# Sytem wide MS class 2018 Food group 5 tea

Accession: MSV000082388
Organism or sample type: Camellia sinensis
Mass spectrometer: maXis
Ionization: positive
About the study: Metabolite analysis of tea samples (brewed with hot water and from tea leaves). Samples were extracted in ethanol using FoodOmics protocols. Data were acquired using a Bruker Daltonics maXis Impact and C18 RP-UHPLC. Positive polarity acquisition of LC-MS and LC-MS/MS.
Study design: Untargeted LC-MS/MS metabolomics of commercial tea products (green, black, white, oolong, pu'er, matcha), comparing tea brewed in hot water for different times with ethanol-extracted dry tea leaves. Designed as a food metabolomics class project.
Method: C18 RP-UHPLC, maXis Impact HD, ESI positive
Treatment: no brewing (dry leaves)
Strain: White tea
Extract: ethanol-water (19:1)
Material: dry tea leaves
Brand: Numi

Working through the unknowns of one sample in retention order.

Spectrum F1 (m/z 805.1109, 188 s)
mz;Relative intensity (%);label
153.0175;39;C7H5O4+
154.0211;2;
237.0343;2;
259.0234;3;
260.0238;1;
261.0345;1;
277.0344;100;C13H9O7+
278.0373;17;
279.0464;2;
297.0585;4;C13H13O8+
303.0146;6;
304.0184;2;
321.0245;2;
363.0359;1;
427.1341;1;
467.0833;2;
487.0494;1;
617.0775;3;
639.0524;3;
640.0554;1;
787.1022;1;
Tentative composition C34H29O23+. Likely class: Tannins. Confidence 0.78.

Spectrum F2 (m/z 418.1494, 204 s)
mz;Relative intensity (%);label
127.0382;7;C6H7O3+
133.0515;5;
139.0384;100;C7H7O3+
140.0403;7;
145.0504;8;C6H9O4+
151.0379;7;C8H7O3+
163.0388;24;C9H7O3+
165.0504;4;
167.0694;5;C9H11O3+
175.0401;12;
177.0532;81;C10H9O3+
178.0568;13;
179.0333;17;C9H7O4+
179.0679;8;
181.0478;5;C9H9O4+
189.0541;33;C11H9O3+
190.0593;7;
195.0903;5;
201.0535;15;C12H9O3+
205.0504;54;C11H9O4+
206.0533;5;
217.0476;30;C12H9O4+
229.0502;11;C13H9O4+
249.0415;4;
250.1066;27;C13H16NO4+
251.1101;6;
262.1042;20;
263.1089;8;
313.0690;9;C17H13O6+
314.0739;6;
327.0852;40;C18H15O6+
328.0922;9;
345.0956;6;C18H17O7+
355.0788;8;C19H15O7+
400.1355;17;C21H22NO7+
418.1525;7;C21H24NO8+ precursor
Tentatively CCN1C(=O)CCC1c1c(O)cc(O)c2c1OC(c1cc(O)c(O)c(O)c1)C(O)C2 (C21H23NO8, [M+H]+). Likely class: Flavonoids. Confidence 0.67.
Candidates for C21H23NO8 [M+H]+, with the chance of each: CCN1C(=O)CCC1c1c(O)cc(O)c2c1OC(c1cc(O)c(O)c(O)c1)C(O)C2, p=0.67; other, p=0.33

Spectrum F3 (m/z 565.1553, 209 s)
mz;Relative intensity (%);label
295.0594;21;C17H11O5+
307.0605;23;C18H11O5+
325.0703;57;C18H13O6+
326.0728;14;
337.0703;43;C19H13O6+
338.0755;11;
349.0690;37;
355.0812;26;C19H15O7+
361.0695;15;
367.0824;10;C20H15O7+
379.0808;95;
380.0849;25;
391.0809;62;
392.0847;18;
397.0901;23;C21H17O8+
403.0822;17;C23H15O7+
409.0918;100;
410.0937;30;
421.0915;21;C23H17O8+
427.1019;69;C22H19O9+
428.1052;18;
433.0913;24;C24H17O8+
439.1019;16;C23H19O9+
445.1029;19;
451.1050;14;C17H23O14+
457.1097;21;C23H21O10+
463.1017;12;C25H19O9+
469.1114;19;C24H21O10+
475.1028;16;C26H19O9+
481.1109;24;C25H21O10+
493.1119;25;C26H21O10+
499.1230;23;C25H23O11+
511.1237;43;C26H23O11+
512.1262;13;
529.1335;33;C26H25O12+
547.1459;13;C26H27O13+
Composition C26H29O14+; not identified further. Confidence 1.00.

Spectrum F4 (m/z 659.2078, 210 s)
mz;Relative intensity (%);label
130.0476;5;
139.0377;44;C7H7O3+
153.0185;12;C7H5O4+
158.0817;10;C7H12NO3+
165.0543;100;C9H9O3+
166.0571;6;
175.1080;23;C7H15N2O3+
177.0553;15;C10H9O3+
205.0474;6;C11H9O4+
315.0843;11;C17H15O6+
333.0994;18;
485.1076;7;C24H21O11+
Tentative composition C31H35N2O14+. Confidence 0.74.

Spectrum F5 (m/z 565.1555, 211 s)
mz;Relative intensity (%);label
295.0592;34;C17H11O5+
307.0594;26;C18H11O5+
325.0703;63;C18H13O6+
326.0735;13;
337.0703;54;C19H13O6+
349.0709;41;
350.0746;12;
351.0863;12;C20H15O6+
355.0810;26;C19H15O7+
361.0695;21;
363.0855;16;
379.0809;100;
380.0835;26;
391.0813;68;
392.0841;19;
397.0910;23;C21H17O8+
403.0807;16;C23H15O7+
409.0913;92;
410.0955;26;
421.0910;19;C23H17O8+
427.1023;57;C22H19O9+
428.1061;17;
433.0917;23;C24H17O8+
439.1013;14;C23H19O9+
445.0969;19;C18H21O13+
451.1021;15;C24H19O9+
457.1056;16;
463.1030;13;C25H19O9+
469.1138;14;C24H21O10+
475.1042;16;
481.1142;19;C25H21O10+
493.1116;22;C26H21O10+
499.1232;13;C25H23O11+
511.1228;35;C26H23O11+
529.1342;22;C26H25O12+
563.2098;37;
Composition C26H29O14+; not identified further. Confidence 1.00.

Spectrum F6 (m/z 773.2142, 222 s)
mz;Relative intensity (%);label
85.0284;5;C4H5O2+
123.0434;90;C7H7O2+
124.0469;13;
135.1139;5;
139.0383;28;C7H7O3+
145.0473;9;
151.0404;21;
153.0182;24;C7H5O4+
154.0197;4;
163.0379;4;
273.0760;20;C15H13O5+
274.0833;4;
291.0887;12;
303.0504;100;C15H11O7+
304.0533;13;
443.0968;8;C22H19O10+
Likely formula C33H40O21 ([M+H]+, ion C33H41O21+). Another ion of the same compound would help confirm this. Confidence 0.83.

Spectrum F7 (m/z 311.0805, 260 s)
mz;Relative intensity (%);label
92.0495;9;C6H6N+ (*c1ccc(N)cc1)
93.0559;1;
108.0440;36;C6H6NO+
109.0472;2;
110.0600;2;
124.0493;1;
126.0664;2;
127.0497;4;
141.0523;5;
154.0601;11;C6H8N3O2+ (*Nc1cc(OC)nc(OC)n1)
155.0682;7;
156.0110;37;C6H6NO2S+ (*S(=O)(=O)c1ccc(N)cc1)
156.0762;100;C6H10N3O2+ (*Nc1cc(OC)nc(OC)n1)
157.0140;2;
157.0477;3;
157.0788;6;
158.0079;1;
173.0575;8;
218.0222;8;C6H8N3O4S+ (*S(=O)(=O)Nc1cc(OC)nc(OC)n1)
230.0793;5;
236.0328;1;
245.1027;11;C12H13N4O2+
311.0808;19;C12H15N4O4S+ precursor
Likely Sulfadimethoxine, COc1cc(NS(=O)(=O)c2ccc(N)cc2)nc(OC)n1 (C12H14N4O4S, [M+H]+). Confidence 0.79.
Candidates for C12H14N4O4S [M+H]+, with the chance of each: Sulfadimethoxine, COc1cc(NS(=O)(=O)c2ccc(N)cc2)nc(OC)n1, p=0.79; sulphamoprine, COc1cc(OC)nc(NS(=O)(=O)c2ccc(N)cc2)n1, p=0.09; Sulfadoxine, COc1ncnc(NS(=O)(=O)c2ccc(N)cc2)c1OC, p=0.05; other, p=0.07

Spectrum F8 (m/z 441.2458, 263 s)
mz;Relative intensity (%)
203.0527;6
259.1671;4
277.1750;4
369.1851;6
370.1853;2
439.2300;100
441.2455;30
Likely formula C21H38O8 ([M+Na]+, ion C21H38NaO8+).

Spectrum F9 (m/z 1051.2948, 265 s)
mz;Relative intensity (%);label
85.0298;2;
97.0278;1;
109.0268;1;
115.0374;2;
119.0490;2;
127.0384;4;C6H7O3+
129.0545;2;
133.0492;4;
145.0482;7;C6H9O4+
147.0432;100;C9H7O2+
148.0471;10;
149.0478;2;
163.0592;3;
165.0551;7;C9H9O3+
179.0540;2;
225.0737;1;
231.0644;1;
243.0853;2;
255.0851;1;
261.0740;2;
279.0882;5;
287.0539;3;
291.0853;10;C15H15O6+
292.0877;1;
293.0997;3;
303.0504;63;C15H11O7+
304.0530;9;
305.0556;2;
309.0960;56;C15H17O7+
310.1023;7;
433.1153;3;
441.1362;4;
442.1458;1;
455.1546;2;
465.0983;1;
611.1379;4;
Likely formula C47H54O27 ([M+H]+, ion C47H55O27+). Confidence 0.97.
Candidates for C47H54O27 [M+H]+, with the chance of each: Camelliquercetiside A, CC1OC(OCC2OC(Oc3c(-c4ccc(O)c(O)c4)oc4cc(O)cc(O)c4c3=O)C(OC(=O)C=Cc3ccc(O)cc3)C(OC3OCC(O)C(O)C3O)C2O)C(O)C(OC2OC(CO)C(O)C(O)C2O)C1O, p=0.11; other, p=0.89

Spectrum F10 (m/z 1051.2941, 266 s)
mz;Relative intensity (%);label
85.0296;3;
115.0394;2;
119.0473;2;
127.0397;4;
129.0562;3;
133.0478;2;
145.0488;8;C6H9O4+
147.0432;100;C9H7O2+
148.0469;14;
163.0607;4;
165.0531;9;C9H9O3+
166.0616;2;
225.0737;2;
261.0744;3;
279.0856;4;
287.0506;3;
291.0860;13;C15H15O6+
292.0938;3;
303.0502;77;C15H11O7+
304.0513;12;
305.0534;3;
309.0959;47;C15H17O7+
310.0994;9;
441.1371;2;
441.2546;2;
611.1386;2;
Likely formula C47H54O27 ([M+H]+, ion C47H55O27+). Confidence 0.97.
Candidates for C47H54O27 [M+H]+, with the chance of each: Camelliquercetiside A, CC1OC(OCC2OC(Oc3c(-c4ccc(O)c(O)c4)oc4cc(O)cc(O)c4c3=O)C(OC(=O)C=Cc3ccc(O)cc3)C(OC3OCC(O)C(O)C3O)C2O)C(O)C(OC2OC(CO)C(O)C(O)C2O)C1O, p=0.11; other, p=0.89

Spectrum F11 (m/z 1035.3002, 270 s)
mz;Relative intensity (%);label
73.0281;1;
85.0288;4;C4H5O2+
97.0293;2;
109.0247;1;
115.0397;2;
127.0405;6;
129.0547;3;
133.0476;2;
145.0490;10;C6H9O4+
146.0535;1;
147.0435;100;C9H7O2+
148.0473;7;
149.0489;1;
163.0579;2;
165.0539;9;C9H9O3+
179.0567;2;
225.0774;2;
243.0879;3;
255.0825;2;
261.0762;4;
273.0946;1;
275.0870;2;
279.0853;5;C14H15O6+
287.0543;56;C15H11O6+
288.0564;11;
291.0849;13;C15H15O6+
292.0920;3;
293.0993;2;
309.0965;76;C15H17O7+
310.0990;16;
311.1001;4;
419.1302;1;
441.1396;7;C20H25O11+
455.1484;1;
659.1638;2;
675.1255;2;
Tentatively CC1OC(OCC2OC(Oc3c(-c4ccc(O)cc4)oc4cc(O)cc(O)c4c3=O)C(OC(=O)C=Cc3ccc(O)cc3)C(OC3OCC(O)C(O)C3O)C2O)C(O)C(OC2OC(CO)C(O)C(O)C2O)C1O or a related isomer (C47H54O26, [M+H]+). Confidence 0.53.
Candidates for C47H54O26 [M+H]+, with the chance of each: CC1OC(OCC2OC(Oc3c(-c4ccc(O)cc4)oc4cc(O)cc(O)c4c3=O)C(OC(=O)C=Cc3ccc(O)cc3)C(OC3OCC(O)C(O)C3O)C2O)C(O)C(OC2OC(CO)C(O)C(O)C2O)C1O, p=0.40; CC1OC(OCC2OC(Oc3c(-c4ccc(O)cc4)oc4cc(O)cc(O)c4c3=O)C(OC(=O)C=Cc3ccc(O)cc3)C(OC3OC(CO)C(O)C(O)C3O)C2O)C(O)C(OC2OCC(O)C(O)C2O)C1O (in silico), p=0.04; other, p=0.56

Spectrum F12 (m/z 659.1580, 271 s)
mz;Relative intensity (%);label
123.0458;4;
127.0409;4;
139.0365;6;C5H8NaO3+
195.0897;4;
221.1165;3;
285.0935;3;
373.1113;100;
373.1638;4;
374.1128;17;
375.1139;6;
657.2515;4;
659.1580;26;C29H32NaO16+ precursor
Tentatively CC(=O)OC1C(O)C(CO)OC(Oc2c(-c3ccc(O)cc3)oc3cc(O)cc(O)c3c2=O)C1OC1OC(C)C(O)C(O)C1O or a related isomer (C29H32O16, [M+Na]+). Likely class: Flavonoids. Confidence 0.52.

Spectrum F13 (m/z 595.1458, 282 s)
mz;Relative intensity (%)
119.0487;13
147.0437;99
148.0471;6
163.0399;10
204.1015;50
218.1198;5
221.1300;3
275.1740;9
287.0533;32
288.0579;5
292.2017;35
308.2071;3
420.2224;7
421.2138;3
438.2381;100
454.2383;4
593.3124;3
Composition C30H27O13+; not identified further. Some main peaks are unassigned, so the spectrum may be mixed.

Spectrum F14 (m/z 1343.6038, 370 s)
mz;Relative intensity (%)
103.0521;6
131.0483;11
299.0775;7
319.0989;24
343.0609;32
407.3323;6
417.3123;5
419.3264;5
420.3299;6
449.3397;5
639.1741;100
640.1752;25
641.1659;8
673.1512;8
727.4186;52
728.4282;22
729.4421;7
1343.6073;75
Tentative composition C66H96NaO27+. Another ion of the same compound would help confirm this. Some main peaks are unassigned, so the spectrum may be mixed.

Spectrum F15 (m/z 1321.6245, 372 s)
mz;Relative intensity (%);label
111.0439;7;C6H7O2+
129.0540;17;C6H9O3+
131.0482;100;C9H7O+
141.0186;22;C6H5O4+
145.0489;8;C6H9O4+
147.0641;29;C6H11O4+
159.0276;15;C6H7O5+
163.0589;40;C6H11O5+
177.0401;8;C6H9O6+
191.1784;7;C14H23+
201.1276;18;C14H17O+
211.1474;20;C16H19+
225.0760;12;C11H13O5+
229.1591;10;C16H21O+
279.1060;14;C11H19O8+
305.0880;9;C12H17O9+
307.0806;8;C15H15O7+
309.1172;9;C12H21O9+
339.0901;13;C12H19O11+
401.3191;21;C30H41+
402.3233;8;
407.3298;20;C29H43O+
419.3311;67;C30H43O+
420.3348;21;
421.3402;9;
437.3419;22;C30H45O2+
438.3448;10;
479.3500;14;C32H47O3+
497.3598;12;C32H49O4+
537.3729;29;
538.3757;11;
555.3829;39;
556.3840;17;
585.3969;7;
627.4051;8;
731.4140;8;
Tentatively Assamsaponin J, CC(=O)OC1C(OC(=O)C=Cc2ccccc2)C2(CO)C(OC(C)=O)CC3(C)C(=CCC4C5(C)CCC(OC6OC(C(=O)O)C(O)C(OC7OCC(O)C(O)C7OC7OC(C)C(O)C(O)C7O)C6OC6OC(CO)C(O)C(O)C6O)C(C)(C)C5CCC43C)C2CC1(C)C or a related isomer (C66H96O27, [M+H]+). Confidence 0.51.
Candidates for C66H96O27 [M+H]+, with the chance of each: Assamsaponin J, CC(=O)OC1C(OC(=O)C=Cc2ccccc2)C2(CO)C(OC(C)=O)CC3(C)C(=CCC4C5(C)CCC(OC6OC(C(=O)O)C(O)C(OC7OCC(O)C(O)C7OC7OC(C)C(O)C(O)C7O)C6OC6OC(CO)C(O)C(O)C6O)C(C)(C)C5CCC43C)C2CC1(C)C, p=0.35; other, p=0.65

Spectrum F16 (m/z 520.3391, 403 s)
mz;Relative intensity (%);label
86.0954;4;C5H12N+
124.9997;10;C2H6O4P+
133.1027;2;
135.1170;2;
184.0730;100;C5H15NO4P+
185.0755;6;
517.3845;13;
518.3884;7;
Probably LPC 18:2, C26H50NO7P, as [M+H]+. Confidence 0.83.
